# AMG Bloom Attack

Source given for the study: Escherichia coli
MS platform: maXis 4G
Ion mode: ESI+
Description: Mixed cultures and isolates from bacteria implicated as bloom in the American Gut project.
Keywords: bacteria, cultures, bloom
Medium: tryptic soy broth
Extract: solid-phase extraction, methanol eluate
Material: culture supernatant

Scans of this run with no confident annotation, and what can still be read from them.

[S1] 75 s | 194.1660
  80.0520 ... 3
  97.0762 ... 1
  120.0674 ... 1
  121.0760 ... 17 = C7H9N2+
  122.0840 ... 30
  123.0882 ... 7
  124.0897 ... 2
  133.0742 ... 4
  135.0912 ... 16 = C8H11N2+
  136.0841 ... 2
  139.0843 ... 4
  147.0905 ... 4
  147.1113 ... 1
  148.0980 ... 3
  149.1069 ... 3
  152.0839 ... 1
  165.1004 ... 3
  175.1208 ... 2
  177.1044 ... 4
  177.1393 ... 100 = C11H17N2+
  178.1397 ... 6
  194.1658 ... 86 = C11H20N3+ (precursor)
Result: Ion C11H20N3+, likely [M+H]+ of C11H19N3; structure open. Likely class: Diazines. Estimated probability 0.88.

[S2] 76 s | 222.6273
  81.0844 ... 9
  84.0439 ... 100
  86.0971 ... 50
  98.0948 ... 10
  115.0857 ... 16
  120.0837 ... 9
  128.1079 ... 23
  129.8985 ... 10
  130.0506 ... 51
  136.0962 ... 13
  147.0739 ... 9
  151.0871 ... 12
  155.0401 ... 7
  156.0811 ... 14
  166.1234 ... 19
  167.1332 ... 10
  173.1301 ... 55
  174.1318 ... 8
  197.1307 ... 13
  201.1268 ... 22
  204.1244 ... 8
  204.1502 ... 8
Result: Unassigned.

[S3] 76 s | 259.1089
  84.0446 ... 21 = C4H6NO+
  84.0786 ... 7
  86.0963 ... 16
  91.0532 ... 8 = C7H7+
  110.0708 ... 4
  118.0646 ... 4 = C8H8N+
  120.0804 ... 100 = C8H10N+
  121.0864 ... 9
  125.0737 ... 4
  129.1003 ... 5
  130.0636 ... 5 = C9H8N+
  132.0799 ... 6 = C9H10N+
  146.0622 ... 4
  158.0872 ... 4
  175.1173 ... 4
  186.0897 ... 4 = C12H12NO+
  188.0697 ... 18 = C11H10NO2+
  197.1301 ... 7
  203.0855 ... 7
  231.1140 ... 37 = C13H15N2O2+
  245.0926 ... 9 = C13H13N2O3+
  259.1126 ... 5
Result: Tentative composition C14H15N2O3+. Estimated probability 0.64.

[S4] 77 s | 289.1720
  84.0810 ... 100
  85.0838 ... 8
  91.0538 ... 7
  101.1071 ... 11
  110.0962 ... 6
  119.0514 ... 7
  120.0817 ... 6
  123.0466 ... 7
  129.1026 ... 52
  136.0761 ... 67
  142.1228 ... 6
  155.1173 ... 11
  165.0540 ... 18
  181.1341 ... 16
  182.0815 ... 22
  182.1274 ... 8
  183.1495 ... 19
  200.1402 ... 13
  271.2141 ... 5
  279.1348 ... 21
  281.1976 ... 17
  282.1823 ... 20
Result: By mass alone: 101.1071 C5H13N2+, 84.0810 C5H10N+. Possible markers: 84.0810 (lysine or pipecolate immonium).

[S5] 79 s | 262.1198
  84.0820 ... 7 = C5H10N+
  86.0963 ... 38 = C5H12N+
  91.0544 ... 6 = C7H7+
  103.0541 ... 7 = C8H7+
  110.0724 ... 7 = C5H8N3+
  118.0651 ... 9 = C8H8N+
  120.0808 ... 100 = C8H10N+
  130.0655 ... 11 = C9H8N+
  132.0799 ... 18 = C9H10N+
  136.0757 ... 7 = C8H10NO+
  142.0677 ... 9
  146.0602 ... 27 = C9H8NO+
  156.0776 ... 10 = C6H10N3O2+
  157.1338 ... 24
  159.0935 ... 11
  188.0719 ... 46 = C11H10NO2+
  189.0755 ... 8
  197.1306 ... 16
  205.0988 ... 17 = C11H13N2O2+
  216.1147 ... 8 = C12H14N3O+
  244.1673 ... 22
  245.0939 ... 14 = C13H13N2O3+
Result: Likely Glycyl-tryptophan, NCC(=O)NC(Cc1c[nH]c2ccccc12)C(=O)O or a close isomer (C13H15N3O3, [M+H]+). Likely class: Carboxylic acids and derivatives. Estimated probability 0.71.
Structure candidates for C13H15N3O3 [M+H]+, most likely first: Glycyl-tryptophan, NCC(=O)NC(Cc1c[nH]c2ccccc12)C(=O)O (0.71); not listed (0.29)

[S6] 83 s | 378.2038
  91.0541 ... 6 = C7H7+
  116.0711 ... 75 = C5H10NO2+
  117.0729 ... 2
  118.0646 ... 2
  119.0499 ... 7 = C8H7O+
  136.0762 ... 100 = C8H10NO+
  137.0798 ... 7
  190.1252 ... 2
  215.1412 ... 3
  235.1454 ... 72 = C13H19N2O2+
  236.1486 ... 9
  263.1401 ... 26 = C14H19N2O3+
  264.1436 ... 3
Result: Tentatively Tyr-Val-Pro, CC(C)C(NC(=O)C(N)Cc1ccc(O)cc1)C(=O)N1CCCC1C(=O)O or a related isomer (C19H27N3O5, [M+H]+). Likely class: Carboxylic acids and derivatives. Estimated probability 0.52.
Structure candidates for C19H27N3O5 [M+H]+, most likely first: Val-Tyr-Pro, CC(C)C(N)C(=O)NC(Cc1ccc(O)cc1)C(=O)N1CCCC1C(=O)O (0.27); Tyr-Val-Pro, CC(C)C(NC(=O)C(N)Cc1ccc(O)cc1)C(=O)N1CCCC1C(=O)O (0.20); not listed (0.53)

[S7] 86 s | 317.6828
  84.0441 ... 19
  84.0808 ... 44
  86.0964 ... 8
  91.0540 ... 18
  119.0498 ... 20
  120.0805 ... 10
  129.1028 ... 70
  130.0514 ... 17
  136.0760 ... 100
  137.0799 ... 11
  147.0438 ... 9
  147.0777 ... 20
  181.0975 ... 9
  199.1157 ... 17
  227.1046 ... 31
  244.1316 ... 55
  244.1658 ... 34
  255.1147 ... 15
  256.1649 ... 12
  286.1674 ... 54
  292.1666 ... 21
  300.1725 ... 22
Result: By mass alone: 86.0964 C5H12N+, 84.0808 C5H10N+. Possible markers: 84.0808 (lysine or pipecolate immonium).

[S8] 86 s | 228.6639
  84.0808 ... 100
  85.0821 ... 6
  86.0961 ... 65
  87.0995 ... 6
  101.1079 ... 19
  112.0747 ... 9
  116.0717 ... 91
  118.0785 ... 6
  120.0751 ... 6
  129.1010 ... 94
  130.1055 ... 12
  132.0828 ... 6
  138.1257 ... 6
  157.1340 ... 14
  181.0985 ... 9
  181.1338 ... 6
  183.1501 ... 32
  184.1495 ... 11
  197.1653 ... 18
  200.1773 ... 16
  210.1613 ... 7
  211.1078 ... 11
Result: Unassigned.

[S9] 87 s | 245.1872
  84.0430 ... 7 = C4H6NO+
  84.0805 ... 30 = C5H10N+
  84.1105 ... 3
  86.0962 ... 100 = C5H12N+
  87.1019 ... 7
  93.0450 ... 3
  102.0906 ... 3
  118.0673 ... 3
  120.0800 ... 11 = C8H10N+
  124.1168 ... 3
  129.1046 ... 25
  130.0497 ... 7 = C5H8NO3+
  130.0844 ... 12
  141.1069 ... 3
  147.1145 ... 7 = C6H15N2O2+
  155.1220 ... 3
  182.1565 ... 5
  183.1559 ... 3
  203.1577 ... 3
  205.0859 ... 3
  218.0693 ... 3
  245.1873 ... 40 = C12H25N2O3+ (precursor)
Result: Tentatively Leucylleucine, CC(C)CC(N)C(=O)NC(CC(C)C)C(=O)O or a related isomer (C12H24N2O3, [M+H]+). Likely class: Carboxylic acids and derivatives. Estimated probability 0.65.
Structure candidates for C12H24N2O3 [M+H]+, most likely first: Leucylleucine, CC(C)CC(N)C(=O)NC(CC(C)C)C(=O)O (0.11); Isoleucylisoleucine, CCC(C)C(N)C(=O)NC(C(=O)O)C(C)CC (0.06); H-Leu-Ile-OH, CCC(C)C(NC(=O)C(N)CC(C)C)C(=O)O (0.06); H-Ile-Leu-OH, CCC(C)C(N)C(=O)NC(CC(C)C)C(=O)O (0.03); not listed (0.74)

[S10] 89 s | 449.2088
  84.0806 ... 19 = C5H10N+
  104.0526 ... 25 = C4H10NS+
  107.0485 ... 11 = C7H7O+
  116.0707 ... 27 = C5H10NO2+
  129.1026 ... 34 = C6H13N2O+
  130.0490 ... 9 = C5H8NO3+
  130.0869 ... 17 = C6H12NO2+
  136.0764 ... 48 = C8H10NO+
  147.0770 ... 11 = C5H11N2O3+
  185.0930 ... 19 = C8H13N2O3+
  203.1032 ... 20 = C8H15N2O4+
  244.1302 ... 64 = C10H18N3O4+
  247.1111 ... 18 = C10H19N2O3S+
  261.1239 ... 100
  262.1271 ... 15
  286.1660 ... 20 = C14H24NO5+
  300.1720 ... 11
  316.1327 ... 17
  317.6829 ... 51
  318.1671 ... 68 = C13H24N3O6+
  318.6695 ... 20
  391.2350 ... 13
Result: Tentative composition C18H33N4O7S+. This scan alone may not settle the call. Estimated probability 0.71.
Structure candidates for C18H32N4O7S [M+H]+, most likely first: CSCCC(NC(=O)C(NC(=O)C(N)C(C)O)C(C)O)C(=O)N1CCCC1C(=O)O (0.24); not listed (0.76)

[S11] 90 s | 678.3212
  147.0775 ... 14 = C5H11N2O3+
  165.0775 ... 13
  179.0934 ... 7
  189.0765 ... 10
  190.0618 ... 33 = C9H8N3O2+
  193.0725 ... 12
  207.0901 ... 20 = C14H11N2+
  217.0721 ... 12
  235.0834 ... 88
  236.0862 ... 10
  244.1313 ... 55
  245.1300 ... 7
  294.1213 ... 16
  304.1058 ... 33
  305.1094 ... 6
  322.1150 ... 50
  323.1219 ... 7
  407.2068 ... 7
  417.1834 ... 11
  435.2011 ... 33
  436.2043 ... 5
  678.3219 ... 100 = C29H44N9O10+ (precursor)
Result: Tentative composition C29H44N9O10+. This scan alone may not settle the call. Estimated probability 0.82.

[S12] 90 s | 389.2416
  84.0822 ... 10 = C5H10N+
  86.0963 ... 100 = C5H12N+
  110.0729 ... 9
  120.0668 ... 25 = C4H10NO3+
  129.1029 ... 34 = C6H13N2O+
  143.1187 ... 12 = C7H15N2O+
  157.0987 ... 30 = C7H13N2O2+
  159.0931 ... 9 = C10H11N2+
  171.1136 ... 82 = C8H15N2O2+
  187.1115 ... 10 = C13H15O+
  197.1284 ... 21 = C10H17N2O2+
  217.1147 ... 8
  219.1344 ... 67 = C9H19N2O4+
  225.1608 ... 26 = C12H21N2O2+
  229.1563 ... 16 = C11H21N2O3+
  242.1892 ... 15
  258.1516 ... 11 = C16H20NO2+
  270.1837 ... 74
  271.1852 ... 10
  276.1554 ... 42 = C11H22N3O5+
  371.2372 ... 13
  389.2429 ... 29 = C17H33N4O6+ (precursor)
Result: Tentative composition C17H33N4O6+. Estimated probability 0.57.
Structure candidates for C17H32N4O6 [M+H]+, most likely first: CC(C)CC(N)C(=O)NCC(=O)NC(C(=O)NC(C(=O)O)C(C)O)C(C)C (in silico) (0.06); CC(N)C(=O)NC(C(=O)NC(C(=O)NC(C(=O)O)C(C)O)C(C)C)C(C)C (0.04); CCC(C)C(N)C(=O)NCC(=O)NC(C(=O)NC(C(=O)O)C(C)O)C(C)C (in silico) (0.03); not listed (0.87)

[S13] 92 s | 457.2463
  84.0826 ... 2
  107.0497 ... 8 = C7H7O+
  110.0709 ... 4
  116.0704 ... 3
  124.1137 ... 1
  129.1023 ... 2
  136.0762 ... 15 = C8H10NO+
  147.0459 ... 2
  147.0786 ... 1
  154.0740 ... 7
  155.0823 ... 8 = C7H11N2O2+
  169.1348 ... 4 = C9H17N2O+
  197.1297 ... 60 = C10H17N2O2+
  198.1328 ... 5
  233.1298 ... 3
  261.1245 ... 100 = C14H17N2O3+
  262.1281 ... 14
  263.1341 ... 1
  360.6892 ... 20
  361.1905 ... 11
  361.6896 ... 2
  455.1730 ... 1
Result: Tentatively Mabetailiamide, CC(C)C1NC(=O)C2CCCN2C(=O)C(Cc2ccc(O)cc2)NC(=O)C2CCCN2C1=O or a related isomer (C24H32N4O5, [M+H]+). Likely class: Carboxylic acids and derivatives. Estimated probability 0.55.
Structure candidates for C24H32N4O5 [M+H]+, most likely first: Mabetailiamide, CC(C)C1NC(=O)C2CCCN2C(=O)C(Cc2ccc(O)cc2)NC(=O)C2CCCN2C1=O (0.55); not listed (0.45)

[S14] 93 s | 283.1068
  84.0815 ... 30 = C5H10N+
  86.0591 ... 15 = C4H8NO+
  90.0492 ... 10
  98.0611 ... 23 = C5H8NO+
  105.0689 ... 11
  110.0714 ... 28
  116.0718 ... 16 = C5H10NO2+
  120.0788 ... 14 = C6H11NNa+
  126.0690 ... 15
  129.1033 ... 16 = C6H13N2O+
  130.0638 ... 16
  135.0793 ... 10
  142.1255 ... 16
  156.0774 ... 10 = C9H11NNa+
  165.0617 ... 10
  169.1340 ... 11
  178.0930 ... 10
  211.1098 ... 22
  220.0965 ... 13
  233.1230 ... 11
  244.1617 ... 12
  283.1086 ... 100 = C14H16N2NaO3+ (precursor)
Result: Likely cyclo(tyrosyl-prolyl), O=C1NC(Cc2ccc(O)cc2)C(=O)N2CCCC12 or a close isomer (C14H16N2O3, [M+Na]+). This ion alone may not settle the call. Estimated probability 0.74.

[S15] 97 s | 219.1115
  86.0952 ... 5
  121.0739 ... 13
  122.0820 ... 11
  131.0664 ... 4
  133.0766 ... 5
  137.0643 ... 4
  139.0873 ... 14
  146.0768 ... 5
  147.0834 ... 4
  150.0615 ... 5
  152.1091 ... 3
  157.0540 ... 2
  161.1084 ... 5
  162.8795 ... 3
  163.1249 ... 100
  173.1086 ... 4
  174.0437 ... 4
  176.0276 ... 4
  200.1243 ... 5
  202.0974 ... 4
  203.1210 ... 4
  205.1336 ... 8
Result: Tentative composition C12H15N2O2+. This scan alone may not settle the call. Much of the strong signal is not assigned to this ion.

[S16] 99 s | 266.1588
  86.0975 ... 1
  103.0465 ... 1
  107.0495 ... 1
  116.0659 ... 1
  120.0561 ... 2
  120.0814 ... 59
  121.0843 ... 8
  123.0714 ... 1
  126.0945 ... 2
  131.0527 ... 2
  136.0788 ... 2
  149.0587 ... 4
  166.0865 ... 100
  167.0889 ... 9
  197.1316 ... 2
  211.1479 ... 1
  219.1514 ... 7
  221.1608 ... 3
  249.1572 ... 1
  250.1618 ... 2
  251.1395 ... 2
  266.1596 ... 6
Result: Tentative composition C14H21N2O3+. What was isolated is the M+1 isotope of that ion. Estimated probability 0.57.

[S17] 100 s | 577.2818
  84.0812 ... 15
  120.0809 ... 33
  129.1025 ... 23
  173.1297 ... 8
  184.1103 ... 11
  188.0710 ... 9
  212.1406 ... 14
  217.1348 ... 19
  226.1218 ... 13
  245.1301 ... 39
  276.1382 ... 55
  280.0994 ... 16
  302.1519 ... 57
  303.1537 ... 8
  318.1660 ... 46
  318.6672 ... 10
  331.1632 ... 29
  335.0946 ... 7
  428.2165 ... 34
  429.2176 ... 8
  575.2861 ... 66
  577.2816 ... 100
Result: By mass alone: 84.0812 C5H10N+. Possible markers: 84.0812 (lysine or pipecolate immonium).

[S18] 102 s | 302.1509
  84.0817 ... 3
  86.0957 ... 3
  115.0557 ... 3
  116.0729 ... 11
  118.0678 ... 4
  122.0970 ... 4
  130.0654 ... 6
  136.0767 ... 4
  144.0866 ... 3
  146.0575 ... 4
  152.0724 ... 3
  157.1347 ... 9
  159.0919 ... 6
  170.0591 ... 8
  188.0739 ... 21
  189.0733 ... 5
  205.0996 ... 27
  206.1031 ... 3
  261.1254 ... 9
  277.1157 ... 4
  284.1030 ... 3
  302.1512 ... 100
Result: The ion is C16H20N3O3+.

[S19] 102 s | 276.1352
  84.0445 ... 10 = C4H6NO+
  86.0960 ... 5 = C5H12N+
  117.0632 ... 2
  120.0810 ... 100 = C8H10N+
  121.0873 ... 5
  130.0656 ... 32 = C9H8N+
  131.0691 ... 16
  132.0681 ... 3
  169.0746 ... 2
  169.1363 ... 2
  186.0909 ... 9 = C12H12NO+
  187.0976 ... 2
  203.1159 ... 2
  231.1135 ... 56 = C13H15N2O2+
  232.1164 ... 9
  234.1175 ... 3
  241.0956 ... 3
  243.1180 ... 3
  249.1316 ... 3
  259.1085 ... 72 = C14H15N2O3+
  260.1126 ... 13
  276.1310 ... 3
Result: Likely Cyclo(S-Phe-S-Gln), NC(=O)CCC1NC(=O)C(Cc2ccccc2)NC1=O or a close isomer (C14H17N3O3, [M+H]+). Likely class: Carboxylic acids and derivatives. Estimated probability 0.73.
Structure candidates for C14H17N3O3 [M+H]+, most likely first: Cyclo(S-Phe-S-Gln), NC(=O)CCC1NC(=O)C(Cc2ccccc2)NC1=O (0.73); not listed (0.27)

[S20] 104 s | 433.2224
  84.0451 ... 2 = C4H6NO+
  86.0972 ... 4 = C5H12N+
  112.0853 ... 2
  115.0876 ... 3 = C5H11N2O+
  116.0692 ... 3
  120.0809 ... 26 = C8H10N+
  121.0832 ... 3
  129.1010 ... 2
  136.0767 ... 4 = C8H10NO+
  158.0925 ... 8 = C6H12N3O2+
  159.0928 ... 2 = C10H11N2+
  175.1193 ... 5 = C6H15N4O2+
  186.0921 ... 2 = C12H12NO+
  190.1020 ... 2
  223.1097 ... 2
  231.1154 ... 7
  232.1189 ... 2
  259.1080 ... 2 = C14H15N2O3+
  336.1889 ... 2 = C17H26N3O4+
  388.1707 ... 2
  416.1916 ... 3 = C20H26N5O5+
  433.2221 ... 100 = C20H29N6O5+ (precursor)
Result: Tentative composition C20H29N6O5+. This scan alone may not settle the call. Estimated probability 0.70.
Structure candidates for C20H28N6O5 [M+H]+, most likely first: PyroGlu-Phe-Arg, NC(N)=NCCCC(NC(=O)C(Cc1ccccc1)NC(=O)C1CCC(=O)N1)C(=O)O (0.24); not listed (0.76)

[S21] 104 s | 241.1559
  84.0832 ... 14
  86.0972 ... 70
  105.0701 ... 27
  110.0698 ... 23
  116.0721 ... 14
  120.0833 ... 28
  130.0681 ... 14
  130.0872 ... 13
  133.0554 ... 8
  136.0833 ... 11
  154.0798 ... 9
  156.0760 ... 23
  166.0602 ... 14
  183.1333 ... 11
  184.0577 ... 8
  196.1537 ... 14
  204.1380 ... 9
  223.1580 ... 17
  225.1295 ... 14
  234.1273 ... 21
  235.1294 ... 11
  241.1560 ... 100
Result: The ion is C12H21N2O3+. This scan alone may not settle the call.

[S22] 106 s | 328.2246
  86.0968 ... 44 = C5H12N+
  87.1003 ... 2
  110.0727 ... 3
  116.0709 ... 91 = C5H10NO2+
  117.0730 ... 5
  129.1021 ... 1
  185.1656 ... 100 = C10H21N2O+
  186.1687 ... 9
  213.1607 ... 52 = C11H21N2O2+
  214.1639 ... 3
  229.1554 ... 7 = C11H21N2O3+
  318.1605 ... 1
Result: Tentatively Ile-Val-Pro, CCC(C)C(N)C(=O)NC(C(=O)N1CCCC1C(=O)O)C(C)C or a related isomer (C16H29N3O4, [M+H]+). Likely class: Carboxylic acids and derivatives. Estimated probability 0.52.
Structure candidates for C16H29N3O4 [M+H]+, most likely first: Val-Leu-Pro, CC(C)CC(NC(=O)C(N)C(C)C)C(=O)N1CCCC1C(=O)O (0.29); Val-Ile-Pro, CCC(C)C(NC(=O)C(N)C(C)C)C(=O)N1CCCC1C(=O)O (0.14); Ile-Val-Pro, CCC(C)C(N)C(=O)NC(C(=O)N1CCCC1C(=O)O)C(C)C (0.06); Leu-Val-Pro, CC(C)CC(N)C(=O)NC(C(=O)N1CCCC1C(=O)O)C(C)C (0.05); not listed (0.46)
